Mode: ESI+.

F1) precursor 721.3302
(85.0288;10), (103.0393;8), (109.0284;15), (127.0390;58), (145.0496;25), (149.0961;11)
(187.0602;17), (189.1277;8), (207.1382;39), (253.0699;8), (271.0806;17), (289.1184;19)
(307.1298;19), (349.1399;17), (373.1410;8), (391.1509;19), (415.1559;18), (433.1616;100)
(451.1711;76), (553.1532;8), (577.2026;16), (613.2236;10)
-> Fragments with one fitting formula: 103.0393 C4H7O3+, 85.0288 C4H5O2+. It comes off at 4.5 min.

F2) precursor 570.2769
(74.0607;16), (109.0286;6) C6H5O2+, (116.0708;44), (120.0657;11), (127.0391;9), (144.0654;100)
(145.0496;4), (162.0760;17) C6H12NO4+, (182.0811;18) C9H12NO3+, (200.0920;7) C9H14NO4+, (228.0853;3), (240.0864;3)
(242.1020;3), (246.0966;5) C10H16NO6+, (264.1074;3), (270.0969;24) C12H16NO6+, (288.1071;21) C12H18NO7+, (306.1180;15) C12H20NO8+
(308.1118;7) C15H18NO6+, (326.1230;17), (344.1337;8)
-> Best ion formula, uncertain: C24H44NO14+. This scan alone may not settle the call. (p = 0.85). It comes off at 4.5 min.

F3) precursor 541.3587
(81.0704;28) C6H9+, (85.0654;39) C5H9O+, (95.0860;20) C7H11+, (99.0808;17) C6H11O+, (109.1014;38) C8H13+, (111.0807;54) C7H11O+
(121.1011;16) C9H13+, (123.1170;51) C9H15+, (127.1119;26) C8H15O+, (135.1167;15) C10H15+, (139.1116;24) C9H15O+, (149.1328;20) C11H17+
(163.1484;14) C12H19+, (169.1222;18) C10H17O2+, (203.1800;20) C15H23+, (221.1902;19) C15H25O+, (239.2005;97) C15H27O2+, (257.2115;20) C15H29O3+
(289.2523;37) C20H33O+, (307.2630;100), (325.2735;94), (343.2827;15)
-> Best ion formula, uncertain: C26H53O11+. (p = 0.59). It comes off at 4.6 min.

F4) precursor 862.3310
(85.0289;21) C4H5O2+, (97.0288;8) C5H5O2+, (103.0392;18) C4H7O3+, (107.0493;23) C7H7O+, (109.0287;24) C6H5O2+, (127.0391;100)
(145.0495;55) C6H9O4+, (163.0601;15) C6H11O5+, (187.0599;32) C8H11O5+, (189.1278;7) C13H17O+, (205.0701;10) C8H13O6+, (207.1379;37) C13H19O2+
(215.0707;8) C13H11O3+, (229.0711;7) C10H13O6+, (253.0705;23) C12H13O6+, (271.0810;56) C12H15O7+, (289.0915;33) C12H17O8+, (307.1024;11) C12H19O9+
(397.1121;14) C18H21O10+, (415.1231;33) C18H23O11+, (433.1340;31) C18H25O12+, (451.1448;22) C18H27O13+
-> Best ion formula, uncertain: C38H56NO21+. This scan alone may not settle the call. (p = 0.59). It comes off at 4.6 min.

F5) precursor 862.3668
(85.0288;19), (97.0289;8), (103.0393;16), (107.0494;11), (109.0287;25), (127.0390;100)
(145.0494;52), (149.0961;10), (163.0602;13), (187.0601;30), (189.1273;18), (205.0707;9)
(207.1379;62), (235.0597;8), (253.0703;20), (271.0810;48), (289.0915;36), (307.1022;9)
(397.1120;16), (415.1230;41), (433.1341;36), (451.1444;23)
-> Fragments with one fitting formula: 109.0287 C6H5O2+, 107.0494 C7H7O+, 103.0393 C4H7O3+, 97.0289 C5H5O2+, 85.0288 C4H5O2+. It comes off at 4.6 min.

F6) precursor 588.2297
(81.0344;4), (83.0497;3), (91.0550;3), (109.0287;45) C6H5O2+, (111.0442;21) C6H7O2+, (127.0390;37)
(139.0390;100) C7H7O3+, (145.0494;3), (157.0495;83) C7H9O4+, (199.0606;4) C9H11O5+, (202.1075;4), (211.0600;39) C10H11O5+
(229.0697;7), (265.0705;23) C13H13O6+, (283.0811;47) C13H15O7+, (301.0915;23) C13H17O8+
-> Best ion formula, uncertain: C26H38NO14+. (p = 0.73). It comes off at 4.6 min.

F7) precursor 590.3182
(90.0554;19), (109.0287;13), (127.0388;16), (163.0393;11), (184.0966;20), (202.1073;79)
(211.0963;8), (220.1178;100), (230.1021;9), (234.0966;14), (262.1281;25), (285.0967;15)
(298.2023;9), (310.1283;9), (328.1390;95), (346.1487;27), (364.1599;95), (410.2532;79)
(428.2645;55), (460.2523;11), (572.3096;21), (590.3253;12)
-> Ranked ion formulas (unconfirmed): C28H48NO12+ (100% of fragment height). If C28H48NO12+: fragments: 572.3096 C28H46NO11+, 428.2645 C22H38NO7+, 410.2532 C22H36NO6+, 364.1599 C15H26NO9+, 346.1487 C15H24NO8+, 328.1390 C15H22NO7+, 310.1283 C15H20NO6+, 298.2023 C16H28NO4+, 285.0967 C13H17O7+, 262.1281 C11H20NO6+, 234.0966 C9H16NO6+, 230.1021 C10H16NO5+, 220.1178 C9H18NO5+, 211.0963 C11H15O4+, 202.1073 C9H16NO4+, 184.0966 C9H14NO3+, 163.0393 C9H7O3+, 109.0287 C6H5O2+, 90.0554 C3H8NO2+. Neutral losses: H2O to 572.3096, C6H10O5 to 428.2645, C6H12O6 to 410.2532. It comes off at 4.7 min.

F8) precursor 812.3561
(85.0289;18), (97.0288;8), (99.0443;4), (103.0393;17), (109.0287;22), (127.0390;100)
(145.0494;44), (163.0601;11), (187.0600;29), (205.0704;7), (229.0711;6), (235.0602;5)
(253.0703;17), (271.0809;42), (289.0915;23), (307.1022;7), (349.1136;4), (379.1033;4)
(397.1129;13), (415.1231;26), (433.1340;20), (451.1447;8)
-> Fragments with one fitting formula: 109.0287 C6H5O2+, 103.0393 C4H7O3+, 97.0288 C5H5O2+, 85.0289 C4H5O2+. It comes off at 4.7 min.

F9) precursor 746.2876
(85.0288;24) C4H5O2+, (91.0547;11) C7H7+, (97.0285;6) C5H5O2+, (103.0396;15) C4H7O3+, (109.0286;27) C6H5O2+, (127.0390;100)
(145.0495;57) C6H9O4+, (163.0599;9) C6H11O5+, (169.0496;10) C8H9O4+, (171.0651;7) C8H11O4+, (177.0538;7), (187.0602;30) C8H11O5+
(205.0714;10) C8H13O6+, (247.0802;5), (253.0705;12) C12H13O6+, (261.0755;9) C14H13O5+, (271.0810;35) C12H15O7+, (279.0876;6) C14H15O6+
(289.0912;13) C12H17O8+, (397.1125;14) C18H21O10+, (415.1235;19) C18H23O11+, (433.1340;10) C18H25O12+
-> Best ion formula, uncertain: C33H48NO18+. (p = 0.81). It comes off at 4.7 min.

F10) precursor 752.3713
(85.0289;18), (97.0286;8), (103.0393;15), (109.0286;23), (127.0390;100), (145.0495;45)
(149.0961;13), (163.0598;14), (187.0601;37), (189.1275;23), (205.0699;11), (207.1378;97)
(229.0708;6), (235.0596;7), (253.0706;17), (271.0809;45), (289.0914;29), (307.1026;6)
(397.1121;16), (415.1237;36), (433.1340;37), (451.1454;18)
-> Fragments with one fitting formula: 109.0286 C6H5O2+, 103.0393 C4H7O3+, 97.0286 C5H5O2+, 85.0289 C4H5O2+. It comes off at 4.7 min.

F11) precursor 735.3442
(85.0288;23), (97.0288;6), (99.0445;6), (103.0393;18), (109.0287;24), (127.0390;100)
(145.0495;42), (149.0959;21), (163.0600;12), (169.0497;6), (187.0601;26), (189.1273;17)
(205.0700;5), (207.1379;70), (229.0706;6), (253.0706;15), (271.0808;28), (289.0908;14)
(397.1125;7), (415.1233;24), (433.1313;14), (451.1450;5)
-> Ranked ion formulas (unconfirmed): C34H55O17+ (96% of fragment height). If right, neutral C34H54O17, [M+H]+. If C34H55O17+: assigned ions: 451.1450 C18H27O13+, 415.1233 C18H23O11+, 397.1125 C18H21O10+, 289.0908 C12H17O8+, 271.0808 C12H15O7+, 253.0706 C12H13O6+, 229.0706 C10H13O6+, 207.1379 C13H19O2+, 205.0700 C8H13O6+, 189.1273 C13H17O+, 187.0601 C8H11O5+, 169.0497 C8H9O4+, 163.0600 C6H11O5+, 149.0959 C10H13O+, 145.0495 C6H9O4+, 109.0287 C6H5O2+, 103.0393 C4H7O3+, 99.0445 C5H7O2+, 97.0288 C5H5O2+, 85.0288 C4H5O2+. It comes off at 4.7 min.

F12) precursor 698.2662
(109.0288;4) C6H5O2+, (127.0389;8), (137.0597;35) C8H9O2+, (179.0701;100) C10H11O3+, (203.0703;6) C12H11O3+, (245.0804;4)
(287.0902;5), (305.1018;4) C16H17O6+, (323.1125;16) C16H19O7+, (341.1247;4) C16H21O8+
-> Best ion formula, uncertain: C32H44NO16+. This ion alone may not settle the call. (p = 0.69). It comes off at 4.8 min.

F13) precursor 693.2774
(177.0545;4), (204.0656;11) C11H10NO3+, (207.0649;5) C11H11O4+, (301.1178;50) C16H17N2O4+, (319.1284;100) C16H19N2O5+, (325.1193;4) C18H17N2O4+
(337.1399;12) C16H21N2O6+, (675.2632;4)
-> Likely formula C35H40N4O11 ([M+H]+, ion C35H41N4O11+). (p = 0.74). It comes off at 4.8 min.
Candidates for C35H40N4O11 [M+H]+, with the chance of each: COC(=O)C1C(=O)c2c([nH]c(Cc3[nH]c(C=O)c(C)c3CCO)c2C)C1c1[nH]c(C=C2NC(=O)C(C(O)CO)=C2CO)c(C)c1CCC(=O)O (in silico), p=0.11 | other, p=0.89

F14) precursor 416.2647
(107.0860;4), (133.1011;81) C10H13+, (137.0960;34) C9H13O+, (149.1322;6) C11H17+, (163.1482;3), (173.1324;6) C13H17+
(191.1428;100) C13H19O+, (209.1533;26) C13H21O2+, (211.1697;4) C13H23O2+
-> Likely formula C21H34O7 ([M+NH4]+, ion C21H38NO7+). (p = 0.74). It comes off at 4.8 min.

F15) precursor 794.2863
(85.0293;4), (97.0290;5) C5H5O2+, (109.0290;4) C6H5O2+, (127.0396;9), (137.0597;50) C8H9O2+, (151.0766;3)
(163.0395;4) C9H7O3+, (177.0547;6) C10H9O3+, (179.0701;100) C10H11O3+, (197.0813;3), (209.0801;4), (243.0650;4) C14H11O4+
(257.0807;55) C15H13O4+, (281.0815;9) C17H13O4+, (299.0914;28) C17H15O5+, (305.1011;4) C16H17O6+, (323.1133;11) C16H19O7+, (365.1027;11) C21H17O6+
(457.0415;4), (579.1883;8), (597.1962;20) C31H33O12+ (C6H15NO6 lost), (716.7739;3)
-> Likely formula C37H44O18 ([M+NH4]+, ion C37H48NO18+). (p = 0.71). It comes off at 4.8 min.

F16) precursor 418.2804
(109.1014;13) C8H13+, (119.0858;10) C9H11+, (133.1009;3), (135.1168;22) C10H15+, (175.1480;15) C13H19+, (193.1587;27) C13H21O+
(211.1691;100) C13H23O2+, (271.0710;5), (295.0711;6), (313.0817;9), (358.1029;8), (400.1134;8)
-> Likely formula C21H36O7 ([M+NH4]+, ion C21H40NO7+). (p = 0.89). It comes off at 4.8 min.

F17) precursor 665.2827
(127.0389;7), (140.0707;25) C7H10NO2+, (174.0549;11) C10H8NO2+, (177.0547;7) C10H9O3+, (204.0651;16) C11H10NO3+, (206.0807;13) C11H12NO3+
(285.1227;26) C16H17N2O3+, (301.1183;10) C16H17N2O4+, (303.1338;37) C16H19N2O4+, (313.1178;66) C17H17N2O4+, (319.1297;8) C16H19N2O5+, (331.1290;13) C17H19N2O5+
(345.1442;17) C18H21N2O5+, (416.1607;14) C24H22N3O4+, (433.1638;10), (434.1728;7) C24H24N3O5+, (456.1555;13) C26H22N3O5+, (474.1655;75) C26H24N3O6+ (C8H17NO4 lost)
(475.1753;30) C28H27O7+ (C6H14N4O3 lost), (476.1774;18) C23H28N2O9+•, (597.2317;17) C30H35N3O10+•, (615.2443;100) C33H35N4O8+ (CH6O2 lost)
-> Best ion formula, uncertain: C34H41N4O10+. (p = 0.56). It comes off at 4.9 min.

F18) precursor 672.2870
(69.0342;37) C4H5O+, (97.0289;17) C5H5O2+, (107.0858;19) C8H11+, (109.0286;7) C6H5O2+, (115.0392;87) C5H7O3+, (127.0390;7)
(131.0856;16) C10H11+, (133.1012;15) C10H13+, (137.0599;7) C8H9O2+, (149.0961;27) C10H13O+, (159.0803;17) C11H11O+, (161.0960;14) C11H13O+
(165.0911;11) C10H13O2+, (177.0909;100) C11H13O2+, (179.1066;19) C11H15O2+, (181.0858;79) C10H13O3+, (187.0752;22) C12H11O2+, (195.1015;70) C11H15O3+
(205.0859;49) C12H13O3+, (223.0962;38) C12H15O4+, (367.1385;31) C18H23O8+, (385.1489;55) C18H25O9+
-> Best ion formula, uncertain: C31H46NO15+. (p = 0.60). It comes off at 4.9 min.

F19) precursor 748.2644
(93.0344;4), (149.0596;17) C9H9O2+, (153.0909;8) C9H13O2+, (167.0701;23) C9H11O3+, (177.0546;19) C10H9O3+, (181.0495;48) C9H9O4+
(181.0854;19) C10H13O3+, (191.0701;100) C11H11O3+, (195.0656;4), (209.0807;78) C11H13O4+, (219.1010;8) C13H15O3+, (223.0421;13)
(233.0802;8) C13H13O4+, (235.0963;8) C13H15O4+, (263.0911;24) C14H15O5+, (267.1026;5) C17H15O3+, (325.1074;6) C19H17O5+, (357.1325;9) C20H21O6+
(367.1206;4), (385.1275;12) C21H21O7+, (399.1460;4) C22H23O7+, (417.1538;14) C22H25O8+
-> Best ion formula, uncertain: C32H46NO19+. This ion alone may not settle the call. (p = 0.57). It comes off at 4.9 min.

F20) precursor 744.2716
(81.0338;5) C5H5O+, (83.0498;5) C5H7O+, (85.0290;24) C4H5O2+, (91.0548;10) C7H7+, (97.0287;7) C5H5O2+, (103.0394;16) C4H7O3+
(109.0286;24) C6H5O2+, (127.0390;100), (145.0494;45) C6H9O4+, (169.0495;8) C8H9O4+, (177.0542;9) C10H9O3+, (187.0590;23)
(205.0700;6) C8H13O6+, (229.0708;5) C10H13O6+, (247.0817;5) C10H15O7+, (253.0706;12) C12H13O6+, (271.0814;30) C12H15O7+, (289.0926;11) C12H17O8+
(397.1146;7) C18H21O10+, (415.1234;12) C18H23O11+, (433.1344;10) C18H25O12+, (623.9645;5)
-> Likely formula C33H42O18 ([M+NH4]+, ion C33H46NO18+). (p = 0.72). It comes off at 5.0 min.

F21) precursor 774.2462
(73.0293;3), (81.0339;4), (85.0289;22) C4H5O2+, (97.0288;11) C5H5O2+, (99.0445;8) C5H7O2+, (103.0394;15) C4H7O3+
(109.0287;29) C6H5O2+, (127.0390;100), (145.0495;43) C6H9O4+, (163.0599;6) C6H11O5+, (169.0496;4) C8H9O4+, (187.0602;23) C8H11O5+
(205.0706;6) C8H13O6+, (229.0709;5) C10H13O6+, (235.0606;3), (253.0706;14) C12H13O6+, (271.0809;31) C12H15O7+, (289.0913;11) C12H17O8+
(397.1124;8) C18H21O10+, (415.1234;16) C18H23O11+, (433.1357;7) C18H25O12+
-> Likely formula C33H40O20 ([M+NH4]+, ion C33H44NO20+). (p = 0.84). It comes off at 5.0 min.

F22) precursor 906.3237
(85.0287;14) C4H5O2+, (97.0285;6) C5H5O2+, (99.0444;8) C5H7O2+, (103.0395;11) C4H7O3+, (109.0284;25) C6H5O2+, (127.0390;100)
(145.0495;39) C6H9O4+, (155.0541;5), (163.0596;8) C6H11O5+, (177.0544;14) C10H9O3+, (187.0594;23), (205.0706;7) C8H13O6+
(209.0797;5), (209.1531;8) C13H21O2+, (253.0706;16) C12H13O6+, (271.0803;33) C12H15O7+, (289.0909;21) C12H17O8+, (397.1132;10) C18H21O10+
(415.1234;22) C18H23O11+, (433.1332;16) C18H25O12+, (473.8850;5), (653.3810;5)
-> Likely formula C39H52O23 ([M+NH4]+, ion C39H56NO23+). (p = 0.72). It comes off at 5.0 min.

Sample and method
Sample origin: Chamaedorea metallica
MS platform: Orbitrap Fusion
Setting: botanical garden, adult live plants
Material: leaf
Title: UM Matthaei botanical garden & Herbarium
Keywords: Plant peptides
Repository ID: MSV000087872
